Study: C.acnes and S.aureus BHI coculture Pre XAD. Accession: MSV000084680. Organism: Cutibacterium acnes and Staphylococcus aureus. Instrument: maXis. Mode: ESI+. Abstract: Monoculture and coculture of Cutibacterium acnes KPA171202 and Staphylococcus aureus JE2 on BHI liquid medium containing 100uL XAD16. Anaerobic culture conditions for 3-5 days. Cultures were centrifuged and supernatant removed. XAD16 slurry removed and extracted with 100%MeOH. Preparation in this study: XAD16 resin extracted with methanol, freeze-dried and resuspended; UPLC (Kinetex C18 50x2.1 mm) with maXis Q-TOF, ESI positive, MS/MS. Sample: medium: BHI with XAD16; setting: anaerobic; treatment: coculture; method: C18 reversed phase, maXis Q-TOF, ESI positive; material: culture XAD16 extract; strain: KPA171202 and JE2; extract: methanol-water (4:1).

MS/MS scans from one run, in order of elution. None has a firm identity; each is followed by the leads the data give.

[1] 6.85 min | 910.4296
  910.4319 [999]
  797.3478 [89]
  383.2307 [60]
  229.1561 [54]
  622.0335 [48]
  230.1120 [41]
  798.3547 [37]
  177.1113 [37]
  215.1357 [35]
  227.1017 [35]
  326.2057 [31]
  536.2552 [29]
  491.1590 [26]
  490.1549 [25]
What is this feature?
No formula scored well. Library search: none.

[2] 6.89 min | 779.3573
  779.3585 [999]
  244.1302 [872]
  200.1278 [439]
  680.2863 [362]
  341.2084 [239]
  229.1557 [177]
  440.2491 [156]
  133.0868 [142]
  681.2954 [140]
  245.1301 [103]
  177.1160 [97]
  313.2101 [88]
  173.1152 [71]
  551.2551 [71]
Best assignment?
Tentative composition C37H52N6NaO11+. Another ion of the same compound would help confirm this. (p = 0.72).
Assigned peaks: 779.3585 C37H52N6NaO11+ precursor | 681.2954 C34H46N2NaO11+ loss of C3H6N4 | 680.2863 C32H43N5NaO10+ loss of C5H9NO | 200.1278 C10H18NO3+ | 177.1160 C11H15NO+•

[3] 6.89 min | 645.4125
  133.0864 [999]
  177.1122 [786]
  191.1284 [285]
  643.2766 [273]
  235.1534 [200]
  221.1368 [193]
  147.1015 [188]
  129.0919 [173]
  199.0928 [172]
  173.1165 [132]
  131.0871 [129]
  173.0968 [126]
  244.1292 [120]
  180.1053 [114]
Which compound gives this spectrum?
By mass alone: 133.0864 C6H13O3+, 129.0919 C7H13O2+. Commonly read as 133.0864 (polyethylene glycol unit), though other structures fit. No formula scored well. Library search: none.

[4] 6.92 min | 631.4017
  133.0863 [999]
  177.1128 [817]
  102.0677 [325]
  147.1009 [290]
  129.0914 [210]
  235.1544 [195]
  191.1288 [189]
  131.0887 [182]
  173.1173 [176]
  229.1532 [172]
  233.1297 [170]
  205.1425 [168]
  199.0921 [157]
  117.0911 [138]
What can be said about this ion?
By mass alone: 133.0863 C6H13O3+, 129.0914 C7H13O2+. Commonly read as 133.0863 (polyethylene glycol unit), though other structures fit. No formula scored well. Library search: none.

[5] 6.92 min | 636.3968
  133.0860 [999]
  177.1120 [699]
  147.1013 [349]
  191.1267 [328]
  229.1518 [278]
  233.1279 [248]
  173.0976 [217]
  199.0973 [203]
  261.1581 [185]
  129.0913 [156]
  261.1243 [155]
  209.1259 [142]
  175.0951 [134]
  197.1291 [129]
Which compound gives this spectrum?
No formula scored well. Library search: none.

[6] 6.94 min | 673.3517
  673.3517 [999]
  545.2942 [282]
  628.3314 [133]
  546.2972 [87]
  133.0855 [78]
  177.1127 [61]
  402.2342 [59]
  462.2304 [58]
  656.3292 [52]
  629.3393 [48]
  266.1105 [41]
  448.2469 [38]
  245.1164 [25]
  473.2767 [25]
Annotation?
C31H50N6NaO9+; most likely C31H50N6O9 as [M+Na]+. No structure assigned. (p = 0.74).
Assigned peaks: 673.3517 C31H50N6NaO9+ precursor | 656.3292 C31H47N5NaO9+ loss of NH3 | 629.3393 C30H48N5NaO8+• | 628.3314 C30H47N5NaO8+ loss of CH3NO

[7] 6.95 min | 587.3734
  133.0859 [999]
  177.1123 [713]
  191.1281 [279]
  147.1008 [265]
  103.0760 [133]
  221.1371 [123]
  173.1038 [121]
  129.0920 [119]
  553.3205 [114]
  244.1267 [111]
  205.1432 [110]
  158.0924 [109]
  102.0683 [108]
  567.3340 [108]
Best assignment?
By mass alone: 129.0920 C7H13O2+, 103.0760 C5H11O2+. No formula scored well. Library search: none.

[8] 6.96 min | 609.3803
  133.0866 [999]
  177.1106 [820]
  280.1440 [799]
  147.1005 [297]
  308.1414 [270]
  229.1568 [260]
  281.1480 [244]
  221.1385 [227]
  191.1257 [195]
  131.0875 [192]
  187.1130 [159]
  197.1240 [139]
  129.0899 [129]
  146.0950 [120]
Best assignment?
By mass alone: 133.0866 C6H13O3+. Commonly read as 133.0866 (polyethylene glycol unit), though other structures fit. No formula scored well. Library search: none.

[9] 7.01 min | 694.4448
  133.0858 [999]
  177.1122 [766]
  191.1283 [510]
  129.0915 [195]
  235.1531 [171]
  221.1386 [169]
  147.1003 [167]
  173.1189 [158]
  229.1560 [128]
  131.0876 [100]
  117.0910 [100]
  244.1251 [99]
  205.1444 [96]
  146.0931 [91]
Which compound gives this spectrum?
By mass alone: 129.0915 C7H13O2+. No formula scored well. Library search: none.

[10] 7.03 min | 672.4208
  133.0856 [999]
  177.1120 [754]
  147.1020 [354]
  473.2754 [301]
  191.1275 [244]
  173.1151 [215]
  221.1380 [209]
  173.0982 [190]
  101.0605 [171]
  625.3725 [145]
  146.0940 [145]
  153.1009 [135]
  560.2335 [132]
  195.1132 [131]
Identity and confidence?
By mass alone: 147.1020 C7H15O3+, 101.0605 C5H9O2+. No formula scored well. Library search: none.

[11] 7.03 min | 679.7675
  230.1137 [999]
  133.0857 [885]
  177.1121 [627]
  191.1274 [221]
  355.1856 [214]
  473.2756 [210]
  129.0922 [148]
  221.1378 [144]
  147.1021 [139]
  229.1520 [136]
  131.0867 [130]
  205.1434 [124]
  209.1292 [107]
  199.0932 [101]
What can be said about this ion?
By mass alone: 147.1021 C7H15O3+. No formula scored well. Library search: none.

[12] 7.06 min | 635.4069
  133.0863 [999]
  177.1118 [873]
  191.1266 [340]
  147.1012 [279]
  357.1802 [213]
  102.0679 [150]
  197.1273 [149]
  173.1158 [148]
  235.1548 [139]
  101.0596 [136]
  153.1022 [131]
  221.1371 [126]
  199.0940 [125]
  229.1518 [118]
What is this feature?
By mass alone: 133.0863 C6H13O3+. Commonly read as 133.0863 (polyethylene glycol unit), though other structures fit. No formula scored well. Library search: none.

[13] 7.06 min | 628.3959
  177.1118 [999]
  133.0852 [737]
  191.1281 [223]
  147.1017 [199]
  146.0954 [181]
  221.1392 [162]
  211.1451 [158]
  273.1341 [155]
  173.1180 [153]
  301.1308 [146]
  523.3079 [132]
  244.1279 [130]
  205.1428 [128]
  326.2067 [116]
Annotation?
By mass alone: 173.1180 C9H17O3+. No formula scored well. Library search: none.

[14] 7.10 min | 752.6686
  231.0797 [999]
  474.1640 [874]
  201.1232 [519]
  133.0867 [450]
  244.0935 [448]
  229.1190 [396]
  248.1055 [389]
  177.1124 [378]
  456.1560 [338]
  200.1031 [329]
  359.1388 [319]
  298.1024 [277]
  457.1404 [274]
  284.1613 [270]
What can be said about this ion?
By mass alone: 133.0867 C6H13O3+. Commonly read as 133.0867 (polyethylene glycol unit), though other structures fit. No formula scored well. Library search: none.

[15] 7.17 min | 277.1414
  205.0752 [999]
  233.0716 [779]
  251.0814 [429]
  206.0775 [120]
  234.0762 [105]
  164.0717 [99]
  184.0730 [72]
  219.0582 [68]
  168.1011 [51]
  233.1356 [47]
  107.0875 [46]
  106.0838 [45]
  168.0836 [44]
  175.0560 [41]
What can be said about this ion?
The ion is C14H22NaO4+. Another ion of the same compound would help confirm this. Much of the strong signal is not assigned to this ion.

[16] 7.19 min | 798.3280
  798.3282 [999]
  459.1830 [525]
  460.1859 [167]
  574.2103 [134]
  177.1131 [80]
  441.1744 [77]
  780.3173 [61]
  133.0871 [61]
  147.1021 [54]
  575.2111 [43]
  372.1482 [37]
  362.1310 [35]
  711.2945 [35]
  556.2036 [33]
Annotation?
C35H49N7NaO13+; most likely C35H49N7O13 as [M+Na]+. No structure assigned. Another ion of the same compound would help confirm this. (p = 0.87).
Assigned peaks: 798.3282 C35H49N7NaO13+ precursor | 780.3173 C35H47N7NaO12+ loss of H2O | 147.1021 C7H15O3+

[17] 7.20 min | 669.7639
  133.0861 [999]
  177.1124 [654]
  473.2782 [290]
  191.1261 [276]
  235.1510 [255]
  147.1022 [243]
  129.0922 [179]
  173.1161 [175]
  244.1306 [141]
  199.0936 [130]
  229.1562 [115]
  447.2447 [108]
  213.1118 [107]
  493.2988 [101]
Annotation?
By mass alone: 147.1022 C7H15O3+. No formula scored well. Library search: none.

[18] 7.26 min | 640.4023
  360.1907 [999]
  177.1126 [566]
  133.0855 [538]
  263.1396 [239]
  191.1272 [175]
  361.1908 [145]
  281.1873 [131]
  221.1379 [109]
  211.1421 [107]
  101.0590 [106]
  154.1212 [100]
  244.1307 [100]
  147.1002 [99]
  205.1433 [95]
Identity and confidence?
No formula scored well. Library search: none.

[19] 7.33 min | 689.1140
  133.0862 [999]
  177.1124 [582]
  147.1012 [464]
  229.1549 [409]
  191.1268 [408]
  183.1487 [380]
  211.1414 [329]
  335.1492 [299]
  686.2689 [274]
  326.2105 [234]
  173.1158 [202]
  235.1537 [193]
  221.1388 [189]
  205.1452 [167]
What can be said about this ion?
No formula scored well. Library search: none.

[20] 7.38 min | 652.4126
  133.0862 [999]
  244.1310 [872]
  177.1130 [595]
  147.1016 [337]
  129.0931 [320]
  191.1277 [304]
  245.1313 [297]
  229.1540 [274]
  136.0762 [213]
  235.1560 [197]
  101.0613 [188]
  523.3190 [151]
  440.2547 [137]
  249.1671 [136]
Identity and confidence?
Tentative composition C28H62NO15+. (p = 0.58).
Assigned peaks: 245.1313 C19H17+ | 235.1560 C14H21NO2+• | 191.1277 C9H19O4+ | 177.1130 C8H17O4+ | 147.1016 C7H15O3+ | 133.0862 C6H13O3+

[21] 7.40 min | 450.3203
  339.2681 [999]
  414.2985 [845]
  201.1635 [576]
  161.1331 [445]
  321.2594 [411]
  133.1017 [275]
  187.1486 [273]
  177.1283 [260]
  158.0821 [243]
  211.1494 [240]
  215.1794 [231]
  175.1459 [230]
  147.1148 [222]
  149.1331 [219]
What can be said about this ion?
Tentatively Glycoursodeoxycholic acid, CC(CCC(=O)NCC(=O)O)C1CCC2C3C(O)CC4CC(O)CCC4(C)C3CCC12C or a related isomer (C26H43NO5, [M+H]+). Class: Steroids and steroid derivatives. (p = 0.57).
Assigned peaks: 414.2985 C26H40NO3+ loss of 2 H2O | 339.2681 C24H35O+ loss of C2H9NO4 | 321.2594 C24H33+ loss of C2H11NO5 | 215.1794 C16H23+ | 211.1494 C16H19+ | 201.1635 C15H21+ | 187.1486 C14H19+ | 177.1283 C12H17O+ | 161.1331 C12H17+ | 158.0821 C7H12NO3+ | 149.1331 C11H17+ | 133.1017 C10H13+

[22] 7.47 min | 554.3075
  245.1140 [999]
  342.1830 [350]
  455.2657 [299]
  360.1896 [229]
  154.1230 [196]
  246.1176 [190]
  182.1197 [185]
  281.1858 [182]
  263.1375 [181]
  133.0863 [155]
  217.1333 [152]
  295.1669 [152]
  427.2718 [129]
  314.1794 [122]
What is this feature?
By mass alone: 154.1230 C9H16NO+, 133.0863 C6H13O3+. Commonly read as 133.0863 (polyethylene glycol unit), though other structures fit. No formula scored well. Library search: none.

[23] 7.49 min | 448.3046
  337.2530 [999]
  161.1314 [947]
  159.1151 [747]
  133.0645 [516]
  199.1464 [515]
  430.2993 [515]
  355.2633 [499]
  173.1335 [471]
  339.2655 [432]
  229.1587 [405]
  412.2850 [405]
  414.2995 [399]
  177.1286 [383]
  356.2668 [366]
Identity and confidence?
The ion is C26H42NO5+. A better scan would help confirm this.

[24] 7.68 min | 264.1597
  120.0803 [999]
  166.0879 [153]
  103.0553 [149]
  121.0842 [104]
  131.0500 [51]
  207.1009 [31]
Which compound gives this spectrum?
Tentative composition C15H22NO3+. This spectrum alone may not be enough to confirm it. (p = 0.71).
Possible structures for C15H21NO3 [M+H]+ (probability): 0.17 Phe-C6:0, CCCCCC(=O)NC(Cc1ccccc1)C(=O)O | 0.04 2-(4-methylpentanoylamino)-3-phenylpropanoic acid, CC(C)CCC(=O)NC(Cc1ccccc1)C(=O)O | 0.79 something else
Assigned peaks: 131.0500 C9H7O+ loss of C6H15NO2 | 120.0803 C8H10N+ loss of C7H12O3 | 103.0553 C8H7+ loss of C7H15NO3

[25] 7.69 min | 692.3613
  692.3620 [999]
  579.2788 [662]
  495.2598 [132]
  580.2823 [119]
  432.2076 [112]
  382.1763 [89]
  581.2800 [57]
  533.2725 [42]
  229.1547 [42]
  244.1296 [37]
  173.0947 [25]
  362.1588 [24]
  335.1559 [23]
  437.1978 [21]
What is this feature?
C35H51N5NaO8+; most likely C35H51N5O8 as [M+Na]+. No structure assigned. Class: Polypeptides. Another ion of the same compound would help confirm this. (p = 0.89).
Assigned peaks: 692.3620 C35H51N5NaO8+ precursor | 581.2800 C30H42N2NaO8+ loss of C5H9N3 | 533.2725 C28H38N4NaO5+ loss of C7H13NO3 | 229.1547 C11H21N2O3+

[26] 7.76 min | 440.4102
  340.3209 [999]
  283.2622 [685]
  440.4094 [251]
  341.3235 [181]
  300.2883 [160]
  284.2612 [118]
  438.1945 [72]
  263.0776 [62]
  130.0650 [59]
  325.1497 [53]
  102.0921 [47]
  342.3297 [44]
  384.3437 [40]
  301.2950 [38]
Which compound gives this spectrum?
C27H54NO3+; most likely C27H53NO3 as [M+H]+. No structure assigned. Class: Fatty Acyls. A better scan would help confirm this. (p = 0.87).
Possible structures for C27H53NO3 [M+H]+ (probability): 0.17 CCCCCCCCCCCCCCCC(=O)OCCN1C(C)(C)CC(O)CC1(C)C (in silico) | 0.83 something else
Assigned peaks: 440.4094 C27H54NO3+ precursor | 340.3209 C21H42NO2+ loss of C6H12O | 300.2883 C18H38NO2+ loss of C9H16O | 283.2622 C18H35O2+ loss of C9H19NO | 102.0921 C5H12NO+

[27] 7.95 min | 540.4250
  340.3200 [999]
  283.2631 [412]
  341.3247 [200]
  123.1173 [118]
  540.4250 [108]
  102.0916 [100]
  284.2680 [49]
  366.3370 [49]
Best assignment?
C31H58NO6+; most likely C31H57NO6 as [M+H]+. No structure assigned. Class: Fatty Acyls. (p = 0.81).
Possible structures for C31H57NO6 [M+H]+ (probability): 0.23 CCCCCCCCCCCCCCCC(=O)OCCN1C(C)(C)CC(OC(=O)CCC(=O)O)CC1(C)C (in silico) | 0.77 something else
Assigned peaks: 540.4250 C31H58NO6+ precursor | 366.3370 C23H44NO2+ loss of C8H14O4 | 340.3200 C21H42NO2+ | 283.2631 C18H35O2+ | 123.1173 C9H15+ | 102.0916 C5H12NO+

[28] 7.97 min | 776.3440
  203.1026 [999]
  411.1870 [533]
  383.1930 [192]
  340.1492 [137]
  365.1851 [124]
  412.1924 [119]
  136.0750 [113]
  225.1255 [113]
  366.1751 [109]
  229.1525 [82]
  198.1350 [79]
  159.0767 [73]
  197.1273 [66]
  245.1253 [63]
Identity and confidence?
C35H50N7O13+; most likely C35H49N7O13 as [M+H]+. No structure assigned. Class: Polypeptides. (p = 0.84).
Assigned peaks: 365.1851 C22H25N2O3+ | 245.1253 C9H17N4O4+ | 225.1255 C14H15N3+• | 203.1026 C8H15N2O4+ | 198.1350 C8H16N5O+ | 159.0767 C6H11N2O3+ | 136.0750 C8H10NO+

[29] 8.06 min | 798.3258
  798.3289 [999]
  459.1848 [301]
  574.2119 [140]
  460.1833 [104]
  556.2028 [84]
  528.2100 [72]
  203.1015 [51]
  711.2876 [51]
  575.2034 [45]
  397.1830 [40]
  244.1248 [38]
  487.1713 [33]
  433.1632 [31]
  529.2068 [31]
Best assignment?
C35H49N7NaO13+; most likely C35H49N7O13 as [M+Na]+. No structure assigned. Another ion of the same compound would help confirm this. (p = 0.75).
Assigned peaks: 798.3289 C35H49N7NaO13+ precursor | 244.1248 C5H18N5O6+
